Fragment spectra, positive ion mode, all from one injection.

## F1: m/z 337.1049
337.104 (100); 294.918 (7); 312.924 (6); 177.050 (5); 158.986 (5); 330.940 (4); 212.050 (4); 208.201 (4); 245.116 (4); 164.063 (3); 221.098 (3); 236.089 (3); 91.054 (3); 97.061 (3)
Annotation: Best ion formula, uncertain: C18H18NaO5+. A better scan would help confirm this. tR 107 s.

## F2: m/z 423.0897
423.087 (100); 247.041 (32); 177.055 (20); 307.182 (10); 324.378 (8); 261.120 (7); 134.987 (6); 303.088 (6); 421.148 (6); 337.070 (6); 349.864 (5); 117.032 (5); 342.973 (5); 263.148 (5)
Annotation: Best ion formula, uncertain: C17H20NaO11+. tR 109 s.

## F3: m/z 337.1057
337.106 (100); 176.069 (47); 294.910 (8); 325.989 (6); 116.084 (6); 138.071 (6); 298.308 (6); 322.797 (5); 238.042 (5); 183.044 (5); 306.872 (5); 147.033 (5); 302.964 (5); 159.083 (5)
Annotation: Best ion formula, uncertain: C18H18NaO5+. A better scan would help confirm this. tR 109 s.

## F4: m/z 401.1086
177.054 (100) = C10H9O3+; 145.028 (22) = C9H5O2+; 149.060 (14) = C9H9O2+; 207.063 (11) = C11H11O4+; 105.018 (8) = C3H5O4+; 178.058 (8); 273.022 (7) = C10H9O9+; 197.012 (6); 225.072 (6); 379.085 (6); 352.865 (6); 175.039 (6) = C10H7O3+; 151.089 (5); 211.089 (5)
Annotation: Best ion formula, uncertain: C17H21O11+. (p = 0.60). tR 109 s.
Structure candidates for C17H20O11 [M+H]+, most likely first: COc1cc(C=CC(=O)OC(C(=O)O)C(O)C(OC)C(O)C(=O)O)ccc1O: 0.14; something else: 0.86

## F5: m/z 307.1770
307.178 (100) = C15H23N4O3+ (precursor); 177.054 (87) = C10H9O3+; 145.030 (22) = C9H5O2+; 178.060 (16); 149.069 (8) = C8H9N2O+; 248.130 (8) = C14H18NO3+; 236.066 (7); 129.015 (7); 296.942 (7); 212.973 (7); 216.132 (6); 279.978 (6); 267.100 (6); 114.104 (5)
Annotation: C15H23N4O3+; most likely C15H22N4O3 as [M+H]+. No structure assigned. Class: Cinnamic acids and derivatives. (p = 0.83). tR 111 s.
Structure candidates for C15H22N4O3 [M+H]+, most likely first: Feruloyl agmatine, COc1cc(C=CC(=O)NCCCCNC(=N)N)ccc1O: 0.41; something else: 0.59

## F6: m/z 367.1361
367.139 (100) = C16H24NaO8+ (precursor); 263.125 (33); 126.999 (16) = C3H4NaO4+; 177.056 (11) = C10H9O3+; 145.028 (6) = C9H5O2+; 167.067 (6) = C7H12NaO3+; 147.042 (6) = C7H8NaO2+; 263.051 (6) = C11H12NaO6+; 365.144 (6); 263.096 (5); 349.121 (5); 337.205 (5); 304.102 (4); 148.045 (4)
Annotation: Best ion formula, uncertain: C16H24NaO8+. (p = 0.63). tR 113 s.

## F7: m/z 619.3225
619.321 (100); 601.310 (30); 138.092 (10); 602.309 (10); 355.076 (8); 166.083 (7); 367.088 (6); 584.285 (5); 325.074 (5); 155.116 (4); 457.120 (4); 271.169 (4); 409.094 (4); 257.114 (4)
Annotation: Mass differences fit H2O to 601.310, H2O + NH3 to 584.285. No formula scored well. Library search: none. tR 116 s.

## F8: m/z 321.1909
177.053 (100); 321.194 (76) = C16H25N4O3+ (precursor); 145.024 (14); 275.078 (13); 145.002 (11); 186.055 (11); 299.903 (11); 265.153 (10) = C14H21N2O3+; 209.188 (9); 213.026 (9); 281.086 (9); 299.099 (9); 139.110 (8); 172.122 (8)
Annotation: C16H25N4O3+; most likely C16H24N4O3 as [M+H]+. No structure assigned. A better scan would help confirm this. (p = 0.80). tR 117 s.
Structure candidates for C16H24N4O3 [M+H]+, most likely first: COc1cc(C=CC(=O)NCCCCCNC(=N)N)ccc1O (in silico): 0.16; something else: 0.84

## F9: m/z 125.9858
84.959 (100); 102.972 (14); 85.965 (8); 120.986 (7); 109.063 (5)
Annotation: Probably not a sample metabolite as such: calcium adduct ion, CaC3H4NO2+. (p = 0.65). tR 117 s.

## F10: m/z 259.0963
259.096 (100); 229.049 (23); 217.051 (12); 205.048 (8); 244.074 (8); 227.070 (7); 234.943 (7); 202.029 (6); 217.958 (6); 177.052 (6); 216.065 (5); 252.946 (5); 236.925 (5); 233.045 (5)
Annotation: Ion formula C15H15O4+; adduct and structure open. tR 119 s.

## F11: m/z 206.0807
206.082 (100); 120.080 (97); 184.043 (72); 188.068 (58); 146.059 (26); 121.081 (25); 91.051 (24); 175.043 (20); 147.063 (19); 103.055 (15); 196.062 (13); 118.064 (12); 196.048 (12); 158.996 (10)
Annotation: Ion formula C11H12NO3+; adduct and structure open. A better scan would help confirm this. tR 121 s.

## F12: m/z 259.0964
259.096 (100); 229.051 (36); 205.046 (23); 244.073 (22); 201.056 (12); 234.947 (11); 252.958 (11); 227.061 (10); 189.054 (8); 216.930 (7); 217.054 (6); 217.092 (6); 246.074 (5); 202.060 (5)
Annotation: Ion formula C15H15O4+; adduct and structure open. tR 127 s.

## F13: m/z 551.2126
193.086 (100) = C11H13O3+; 161.060 (83) = C10H9O2+; 191.070 (76) = C11H11O3+; 177.053 (22) = C10H9O3+; 133.065 (21) = C9H9O+; 526.987 (12); 194.087 (11); 162.064 (10); 207.067 (7); 527.981 (6); 549.175 (5); 511.177 (5) = C24H31O12+; 192.073 (5); 373.130 (4) = C20H21O7+
Annotation: Best ion formula, uncertain: C27H35O12+. (p = 0.79). tR 128 s.

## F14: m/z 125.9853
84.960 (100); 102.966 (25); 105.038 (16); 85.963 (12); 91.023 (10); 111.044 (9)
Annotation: Probably not a sample metabolite as such: calcium adduct ion, CaC3H4NO2+. (p = 0.65). tR 129 s.

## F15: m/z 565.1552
565.158 (100) = C26H29O14+ (precursor); 207.064 (68) = C11H11O4+; 433.117 (57); 313.070 (52) = C17H13O6+; 337.101 (52); 415.103 (33) = C21H19O9+; 397.091 (25) = C21H17O8+; 151.042 (20); 434.120 (19); 147.043 (18) = C9H7O2+; 283.059 (17) = C16H11O5+; 175.039 (16) = C10H7O3+; 177.054 (16) = C10H9O3+; 181.048 (16) = C9H9O4+
Annotation: C26H29O14+; most likely C26H28O14 as [M+H]+. No structure assigned. (p = 0.93). tR 138 s.
Structure candidates for C26H28O14 [M+H]+, most likely first: O=c1cc(-c2ccc(O)cc2)oc2c(C3OC(CO)C(O)C(O)C3OC3OCC(O)C(O)C3O)c(O)cc(O)c12: 0.06; O=c1cc(-c2ccc(O)cc2)oc2c(C3OC(CO)C(O)C(O)C3OC3OC(CO)C(O)C3O)c(O)cc(O)c12: 0.04; something else: 0.90

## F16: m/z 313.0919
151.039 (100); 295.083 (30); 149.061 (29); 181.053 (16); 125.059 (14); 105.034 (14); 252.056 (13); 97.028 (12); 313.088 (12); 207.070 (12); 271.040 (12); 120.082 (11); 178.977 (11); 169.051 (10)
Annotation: Mass differences fit H2O to 295.083, C6H10O5 to 151.039. Low-mass fragments fit 120.082 C8H10N+. No formula scored well. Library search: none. tR 139 s.

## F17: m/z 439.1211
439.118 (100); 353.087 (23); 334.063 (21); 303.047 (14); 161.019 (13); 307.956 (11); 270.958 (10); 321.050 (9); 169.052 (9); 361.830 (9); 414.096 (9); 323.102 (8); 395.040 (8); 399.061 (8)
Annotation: Ion formula C18H24NaO11+; adduct and structure open. A better scan would help confirm this. tR 139 s.

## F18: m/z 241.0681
241.068 (100) = C9H14NaO6+ (precursor); 181.048 (20) = C7H10NaO4+; 229.039 (15); 159.064 (4); 209.011 (3); 230.040 (3); 227.025 (3); 121.026 (3) = C5H6NaO2+; 189.055 (3); 83.010 (2) = C2H4NaO2+; 181.010 (2) = C6H6NaO5+; 173.036 (2); 228.988 (2); 160.988 (2)
Annotation: Tentatively triacetin, CC(=O)OCC(COC(C)=O)OC(C)=O (C9H14O6, [M+Na]+). (p = 0.57). tR 146 s.
Structure candidates for C9H14O6 [M+Na]+, most likely first: triacetin, CC(=O)OCC(COC(C)=O)OC(C)=O: 0.57; dimethyl 3-acetyloxypentanedioate, COC(=O)CC(CC(=O)OC)OC(C)=O: 0.07; something else: 0.36

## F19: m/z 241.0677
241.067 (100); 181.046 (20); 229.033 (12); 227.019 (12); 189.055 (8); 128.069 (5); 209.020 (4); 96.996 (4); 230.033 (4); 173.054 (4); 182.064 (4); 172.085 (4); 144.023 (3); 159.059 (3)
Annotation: Ion formula C9H14NaO6+; adduct and structure open. A better scan would help confirm this. tR 148 s.

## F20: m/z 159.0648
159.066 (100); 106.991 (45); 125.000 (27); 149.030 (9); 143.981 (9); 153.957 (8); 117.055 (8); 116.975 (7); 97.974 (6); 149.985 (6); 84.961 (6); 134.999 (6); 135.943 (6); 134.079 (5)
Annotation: Ion formula C7H11O4+; adduct and structure open. A better scan would help confirm this. tR 149 s.

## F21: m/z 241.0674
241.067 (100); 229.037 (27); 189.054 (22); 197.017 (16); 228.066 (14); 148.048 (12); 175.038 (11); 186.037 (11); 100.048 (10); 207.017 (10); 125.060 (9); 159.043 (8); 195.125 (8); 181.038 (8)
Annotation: Ion formula C9H14NaO6+; adduct and structure open. A better scan would help confirm this. tR 150 s.

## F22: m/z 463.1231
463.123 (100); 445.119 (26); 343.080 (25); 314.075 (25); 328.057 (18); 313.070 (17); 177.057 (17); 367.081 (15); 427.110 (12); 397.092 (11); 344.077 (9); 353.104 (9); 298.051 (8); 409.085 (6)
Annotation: Ion formula C22H23O11+; adduct and structure open. tR 150 s.

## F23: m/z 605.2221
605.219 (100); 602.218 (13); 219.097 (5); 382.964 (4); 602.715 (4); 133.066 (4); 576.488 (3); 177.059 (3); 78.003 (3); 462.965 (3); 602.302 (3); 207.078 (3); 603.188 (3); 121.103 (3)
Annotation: Best ion formula, uncertain: C28H38NaO13+. A better scan would help confirm this. tR 151 s.

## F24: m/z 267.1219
249.110 (100) = C14H17O4+; 250.112 (29); 258.057 (18); 226.070 (15); 133.051 (12); 187.074 (12) = C12H11O2+; 228.006 (10); 237.745 (10); 192.048 (9); 231.105 (9); 169.078 (8); 175.074 (8) = C11H11O2+; 207.074 (8); 137.023 (8) = C7H5O3+
Annotation: Best ion formula, uncertain: C14H19O5+. (p = 0.82). tR 152 s.

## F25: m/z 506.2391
471.201 (100) = C26H31O8+; 425.197 (97) = C25H29O6+; 375.185 (48); 472.205 (41); 161.061 (32); 427.209 (31) = C25H31O6+; 426.201 (15); 258.114 (14) = C15H16NO3+; 177.052 (13); 235.110 (13) = C17H15O+; 239.104 (13); 161.097 (12) = C11H13O+; 309.146 (12) = C20H21O3+; 489.209 (12) = C26H33O9+
Annotation: Best ion formula, uncertain: C26H36NO9+. (p = 0.86). tR 155 s.

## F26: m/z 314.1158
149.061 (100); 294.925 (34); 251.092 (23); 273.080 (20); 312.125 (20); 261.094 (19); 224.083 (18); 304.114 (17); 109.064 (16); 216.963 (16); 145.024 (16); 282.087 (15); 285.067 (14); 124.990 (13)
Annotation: Mass differences fit CH4O to 282.087. No formula scored well. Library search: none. tR 156 s.

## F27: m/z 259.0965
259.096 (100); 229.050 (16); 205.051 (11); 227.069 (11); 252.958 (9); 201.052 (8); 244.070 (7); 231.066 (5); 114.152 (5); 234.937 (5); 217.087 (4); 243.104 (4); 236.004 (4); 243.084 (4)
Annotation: Ion formula C15H15O4+; adduct and structure open. tR 157 s.

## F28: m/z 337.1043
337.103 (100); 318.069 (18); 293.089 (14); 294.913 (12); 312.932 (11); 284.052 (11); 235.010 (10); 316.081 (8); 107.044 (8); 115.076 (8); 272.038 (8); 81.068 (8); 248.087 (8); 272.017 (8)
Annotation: Best ion formula, uncertain: C18H18NaO5+. Another ion of the same compound would help confirm this. tR 161 s.

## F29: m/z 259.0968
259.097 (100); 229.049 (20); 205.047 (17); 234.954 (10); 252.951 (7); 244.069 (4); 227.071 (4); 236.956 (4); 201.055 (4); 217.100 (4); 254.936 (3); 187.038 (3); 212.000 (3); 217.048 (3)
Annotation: Ion formula C15H15O4+; adduct and structure open. tR 161 s.

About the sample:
Species: Citrus sinensis
Acquired on: maXis 4G
Preparation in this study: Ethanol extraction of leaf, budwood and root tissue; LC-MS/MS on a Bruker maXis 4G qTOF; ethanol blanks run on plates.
Extract: ethanol
Study: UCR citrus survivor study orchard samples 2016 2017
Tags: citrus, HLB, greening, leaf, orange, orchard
